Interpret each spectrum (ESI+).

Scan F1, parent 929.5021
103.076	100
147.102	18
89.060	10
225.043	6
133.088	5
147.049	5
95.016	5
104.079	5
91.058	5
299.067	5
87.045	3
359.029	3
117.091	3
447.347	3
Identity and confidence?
Tentative composition C47H77O18+. This spectrum alone may not be enough to confirm it. Confidence 0.59. RT = 10.4 min.
Assigned peaks: m/z 89.060 C4H9O2+ | m/z 103.076 C5H11O2+ | m/z 147.102 C7H15O3+

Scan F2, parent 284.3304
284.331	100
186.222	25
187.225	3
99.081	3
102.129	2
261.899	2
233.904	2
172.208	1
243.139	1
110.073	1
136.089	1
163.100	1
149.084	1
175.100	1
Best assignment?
Tentative composition C19H42N+. A better scan would help confirm this. Confidence 0.81. RT = 10.5 min.
Assigned peaks: m/z 102.129 C6H16N+ | m/z 172.208 C11H26N+ | m/z 186.222 C12H28N+ | m/z 284.331 C19H42N+ precursor

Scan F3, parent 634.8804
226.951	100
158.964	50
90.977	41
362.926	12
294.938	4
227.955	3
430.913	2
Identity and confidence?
Reads as inorganic or metal-containing ion. Confidence 0.80. RT = 10.8 min

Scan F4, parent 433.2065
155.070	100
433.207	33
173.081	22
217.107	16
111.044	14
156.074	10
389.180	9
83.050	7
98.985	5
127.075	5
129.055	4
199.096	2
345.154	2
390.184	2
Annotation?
Tentatively 1,4,7,14,17,20-hexaoxacyclohexacosane-8,13,21,26-tetrone, O=C1CCCCC(=O)OCCOCCOC(=O)CCCCC(=O)OCCOCCO1 (C20H32O10, [M+H]+). Likely class: Carboxylic acids and derivatives. Confidence 0.67. RT = 9.7 min.
Assigned peaks: m/z 83.050 C5H7O+ | m/z 111.044 C6H7O2+ | m/z 127.075 C7H11O2+ | m/z 129.055 C6H9O3+ | m/z 173.081 C8H13O4+ | m/z 217.107 C10H17O5+ | m/z 389.180 C18H29O9+ | m/z 433.207 C20H33O10+ precursor
Possible structures for C20H32O10 [M+H]+ (probability): 1,4,7,14,17,20-hexaoxacyclohexacosane-8,13,21,26-tetrone, O=C1CCCCC(=O)OCCOCCOC(=O)CCCCC(=O)OCCOCCO1, p=0.67 | not listed, p=0.33

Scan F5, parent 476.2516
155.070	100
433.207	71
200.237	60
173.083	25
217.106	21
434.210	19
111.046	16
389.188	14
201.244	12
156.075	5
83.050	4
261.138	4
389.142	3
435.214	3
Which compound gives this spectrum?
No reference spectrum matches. Formula candidates: C22H38NO10+ (score 0.18, explains 81%). Small ions: 111.046 C6H7O2+. RT = 10.3 min

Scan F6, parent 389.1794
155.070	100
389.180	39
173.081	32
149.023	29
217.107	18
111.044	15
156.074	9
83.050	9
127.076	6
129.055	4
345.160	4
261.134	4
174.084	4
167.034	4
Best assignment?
Tentatively 1,4,7,14,17-pentaoxacyclotricosane-8,13,18,23-tetrone, O=C1CCCCC(=O)OCCOC(=O)CCCCC(=O)OCCOCCO1 (C18H28O9, [M+H]+). Confidence 0.65. RT = 10.5 min.
Assigned peaks: m/z 83.050 C5H7O+ | m/z 111.044 C6H7O2+ | m/z 127.076 C7H11O2+ | m/z 129.055 C6H9O3+ | m/z 149.023 C8H5O3+ | m/z 173.081 C8H13O4+ | m/z 217.107 C10H17O5+ | m/z 261.134 C12H21O6+ | m/z 389.180 C18H29O9+ precursor
Possible structures for C18H28O9 [M+H]+ (probability): 1,4,7,14,17-pentaoxacyclotricosane-8,13,18,23-tetrone, O=C1CCCCC(=O)OCCOC(=O)CCCCC(=O)OCCOCCO1, p=0.65 | not listed, p=0.35

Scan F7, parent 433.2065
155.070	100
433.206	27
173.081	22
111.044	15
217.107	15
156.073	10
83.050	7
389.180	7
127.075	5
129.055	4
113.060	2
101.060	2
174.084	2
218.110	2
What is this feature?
Tentatively 1,4,7,14,17,20-hexaoxacyclohexacosane-8,13,21,26-tetrone, O=C1CCCCC(=O)OCCOCCOC(=O)CCCCC(=O)OCCOCCO1 (C20H32O10, [M+H]+). Likely class: Carboxylic acids and derivatives. Confidence 0.67. RT = 10.3 min.
Assigned peaks: m/z 83.050 C5H7O+ | m/z 111.044 C6H7O2+ | m/z 127.075 C7H11O2+ | m/z 129.055 C6H9O3+ | m/z 173.081 C8H13O4+ | m/z 217.107 C10H17O5+ | m/z 389.180 C18H29O9+ | m/z 433.206 C20H33O10+ precursor
Possible structures for C20H32O10 [M+H]+ (probability): 1,4,7,14,17,20-hexaoxacyclohexacosane-8,13,21,26-tetrone, O=C1CCCCC(=O)OCCOCCOC(=O)CCCCC(=O)OCCOCCO1, p=0.67 | not listed, p=0.33

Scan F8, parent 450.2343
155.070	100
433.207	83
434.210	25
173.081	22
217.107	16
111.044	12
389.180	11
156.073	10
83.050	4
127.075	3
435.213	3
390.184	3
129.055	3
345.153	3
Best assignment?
Likely 1,4,7,14,17,20-hexaoxacyclohexacosane-8,13,21,26-tetrone, O=C1CCCCC(=O)OCCOCCOC(=O)CCCCC(=O)OCCOCCO1 (C20H32O10, [M+NH4]+). Confidence 0.74. RT = 10.5 min.
Assigned peaks: m/z 83.050 C5H7O+ | m/z 111.044 C6H7O2+ | m/z 173.081 C8H13O4+ | m/z 217.107 C10H17O5+ | m/z 389.180 C18H29O9+ | m/z 433.207 C20H33O10+
Possible structures for C20H32O10 [M+NH4]+ (probability): 1,4,7,14,17,20-hexaoxacyclohexacosane-8,13,21,26-tetrone, O=C1CCCCC(=O)OCCOCCOC(=O)CCCCC(=O)OCCOCCO1, p=0.74 | not listed, p=0.26

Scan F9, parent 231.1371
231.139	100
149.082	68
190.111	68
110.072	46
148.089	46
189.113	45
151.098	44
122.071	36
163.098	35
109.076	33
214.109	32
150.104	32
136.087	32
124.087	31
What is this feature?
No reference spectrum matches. No confident formula. Small ions: 109.076 C6H9N2+. RT = 10.6 min

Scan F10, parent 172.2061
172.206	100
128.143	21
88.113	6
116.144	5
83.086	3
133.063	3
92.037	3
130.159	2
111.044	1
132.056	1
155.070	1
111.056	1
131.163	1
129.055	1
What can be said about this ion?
Likely formula C11H25N ([M+H]+, ion C11H26N+). Confidence 0.83. RT = 10.8 min.
Assigned peaks: m/z 83.086 C6H11+ | m/z 88.113 C5H14N+ | m/z 116.144 C7H18N+ | m/z 128.143 C8H18N+ | m/z 130.159 C8H20N+ | m/z 172.206 C11H26N+ precursor

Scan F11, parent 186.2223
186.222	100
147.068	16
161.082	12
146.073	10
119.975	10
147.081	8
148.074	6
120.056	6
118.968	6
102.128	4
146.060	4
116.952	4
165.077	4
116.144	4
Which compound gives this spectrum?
Tentative composition C12H28N+. May be an in-source fragment. RT = 10.7 min

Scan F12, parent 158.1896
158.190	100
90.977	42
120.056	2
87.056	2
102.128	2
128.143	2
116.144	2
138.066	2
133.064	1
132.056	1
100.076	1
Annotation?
Reads as inorganic or metal-containing ion. A better scan would help confirm this. Confidence 0.69. RT = 10.8 min

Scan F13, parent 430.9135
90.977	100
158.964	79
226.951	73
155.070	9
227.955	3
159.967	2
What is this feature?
Reads as inorganic or metal-containing ion. Confidence 0.80. RT = 10.8 min

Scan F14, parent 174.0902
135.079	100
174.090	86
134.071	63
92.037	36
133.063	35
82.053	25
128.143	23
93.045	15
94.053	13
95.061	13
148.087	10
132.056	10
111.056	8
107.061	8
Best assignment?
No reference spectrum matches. No confident formula. RT = 10.6 min

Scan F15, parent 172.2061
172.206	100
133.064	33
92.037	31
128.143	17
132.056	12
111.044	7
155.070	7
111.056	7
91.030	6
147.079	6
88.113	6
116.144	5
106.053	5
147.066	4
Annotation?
Tentative composition C11H26N+. This spectrum alone may not be enough to confirm it. RT = 10.4 min

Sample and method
Source: Homo sapiens
Mass spectrometer: Q Exactive
Study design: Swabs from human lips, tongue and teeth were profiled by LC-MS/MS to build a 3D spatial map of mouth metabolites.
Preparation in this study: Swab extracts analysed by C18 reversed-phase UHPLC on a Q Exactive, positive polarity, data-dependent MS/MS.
Method: C18 RP-UHPLC, Q Exactive, positive mode
Material: mouth swab
Project: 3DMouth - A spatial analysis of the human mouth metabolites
